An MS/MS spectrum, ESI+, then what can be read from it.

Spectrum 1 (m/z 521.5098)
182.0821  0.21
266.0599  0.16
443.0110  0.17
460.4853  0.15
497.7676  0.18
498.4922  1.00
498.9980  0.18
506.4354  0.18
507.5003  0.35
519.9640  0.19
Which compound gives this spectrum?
Formula: undetermined. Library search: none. tR 221 s.

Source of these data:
Organism: Mus musculus
MS platform: Bruker impact HD (Q-TOF)
Study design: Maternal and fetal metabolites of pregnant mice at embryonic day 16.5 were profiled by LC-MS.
Run details: time: embryonic day 16.5
Project: Maternal and fetal metabolites GF/SPF E16.5 (mouse)
Keywords: Fetomaternal, Germ-Free, Pregnancy, Microbiome
